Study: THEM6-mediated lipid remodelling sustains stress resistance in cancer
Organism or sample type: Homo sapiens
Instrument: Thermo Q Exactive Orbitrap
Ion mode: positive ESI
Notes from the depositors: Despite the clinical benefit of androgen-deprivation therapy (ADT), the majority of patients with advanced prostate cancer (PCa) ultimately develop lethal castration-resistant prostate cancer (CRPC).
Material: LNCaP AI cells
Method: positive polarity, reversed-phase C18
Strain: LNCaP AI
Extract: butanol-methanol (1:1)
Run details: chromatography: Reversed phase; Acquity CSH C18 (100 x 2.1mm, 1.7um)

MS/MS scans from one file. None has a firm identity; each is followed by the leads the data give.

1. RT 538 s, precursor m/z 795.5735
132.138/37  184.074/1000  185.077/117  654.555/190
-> Ion formula C45H81NO8P+; adduct and structure open. What was isolated is the M+1 isotope of that ion. (p = 0.96)

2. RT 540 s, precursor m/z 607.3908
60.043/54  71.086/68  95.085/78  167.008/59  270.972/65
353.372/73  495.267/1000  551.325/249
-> Fragments with one fitting formula: 95.085 C7H11+, 71.086 C5H11+. Formula: undetermined. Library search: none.

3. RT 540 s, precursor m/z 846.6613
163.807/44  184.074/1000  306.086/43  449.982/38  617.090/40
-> Ion C47H93NO9P+, likely [M+H]+ of C47H92NO9P; structure open. (p = 0.79).
Fragment ions: 184.074 C5H15NO4P+

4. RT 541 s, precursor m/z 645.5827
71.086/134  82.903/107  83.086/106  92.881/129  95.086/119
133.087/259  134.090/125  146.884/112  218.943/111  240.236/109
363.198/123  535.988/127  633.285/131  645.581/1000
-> Ion formula probably C42H77O4+.

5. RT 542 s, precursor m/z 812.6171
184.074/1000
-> Ion C46H87NO8P+, likely [M+H]+ of C46H86NO8P; structure open. (p = 0.89).
Fragment ions: 184.074 C5H15NO4P+

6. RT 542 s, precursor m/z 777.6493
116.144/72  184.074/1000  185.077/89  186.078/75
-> Likely the lipid PC O-35:1 (C43H86NO7P, [M+NH4]+). (p = 0.72).
Fragment ions: 184.074 C5H15NO4P+; 116.144 C7H18N+

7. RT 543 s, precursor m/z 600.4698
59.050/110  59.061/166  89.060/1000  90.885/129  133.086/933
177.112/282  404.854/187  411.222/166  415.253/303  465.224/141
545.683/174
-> Likely Polidocanol, CCCCCCCCCCCCOCCOCCOCCOCCOCCOCCOCCOCCOCCO or a close isomer (C30H62O10, [M+NH4]+). (p = 0.80).
Chance of each structure for C30H62O10 [M+NH4]+: Polidocanol, CCCCCCCCCCCCOCCOCCOCCOCCOCCOCCOCCOCCOCCO (80%); none of these (20%)
Fragment ions: 415.253 C18H39O10+ (loss of C12H27N); 177.112 C8H17O4+; 133.086 C6H13O3+; 89.060 C4H9O2+; 59.050 C3H7O+

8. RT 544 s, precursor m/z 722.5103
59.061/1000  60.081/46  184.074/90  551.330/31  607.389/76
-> Ion formula probably C39H74NNaO7P+. This ion alone may not settle the call. Much of the strong signal is not assigned to this ion.

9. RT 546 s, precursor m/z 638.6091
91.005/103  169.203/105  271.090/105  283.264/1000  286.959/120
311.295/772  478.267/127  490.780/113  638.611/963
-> Ion formula probably C40H80NO4+. (p = 0.72).
Fragment ions: 638.611 precursor; 311.295 C20H39O2+; 283.264 C18H35O2+

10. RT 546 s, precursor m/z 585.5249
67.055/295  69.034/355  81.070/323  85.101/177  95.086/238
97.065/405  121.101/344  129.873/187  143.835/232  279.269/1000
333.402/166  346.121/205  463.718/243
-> Ion formula probably C39H69O3+.
Fragment ions: 279.269 C19H35O+; 121.101 C9H13+; 97.065 C6H9O+; 95.086 C7H11+; 85.101 C6H13+; 81.070 C6H9+; 69.034 C4H5O+; 67.055 C5H7+

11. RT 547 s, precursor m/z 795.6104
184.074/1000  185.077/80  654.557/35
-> Likely the lipid PC O-38:5 (C46H84NO7P, [M+H]+). What was isolated is the M+1 isotope of that ion. (p = 0.83)

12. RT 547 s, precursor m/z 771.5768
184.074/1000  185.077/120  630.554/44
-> Ion C43H81NO8P+, likely [M+H]+ of C43H80NO8P; structure open. What was isolated is the M+1 isotope of that ion. (p = 0.77)

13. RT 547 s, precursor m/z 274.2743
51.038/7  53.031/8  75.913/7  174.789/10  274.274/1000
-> Ion formula probably C16H36NO2+.

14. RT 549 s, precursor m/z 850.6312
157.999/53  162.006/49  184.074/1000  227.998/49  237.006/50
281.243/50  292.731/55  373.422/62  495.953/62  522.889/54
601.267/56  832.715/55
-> Ion formula probably C49H89NO8P+. (p = 0.73).
Fragment ions: 184.074 C5H15NO4P+

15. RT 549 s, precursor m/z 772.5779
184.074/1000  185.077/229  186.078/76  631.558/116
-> Ion formula probably C43H81NO8P+. Class: Glycerophospholipids. What was isolated is the M+2 isotope of that ion. (p = 0.89)

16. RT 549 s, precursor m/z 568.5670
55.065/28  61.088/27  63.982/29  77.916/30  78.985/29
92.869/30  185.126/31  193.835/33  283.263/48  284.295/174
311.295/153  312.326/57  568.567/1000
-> Ion formula C36H74NO3+; adduct and structure open. This scan alone may not settle the call. (p = 0.98).
Fragment ions: 568.567 precursor; 312.326 C20H42NO+; 311.295 C20H39O2+; 284.295 C18H38NO+; 283.263 C18H35O2+
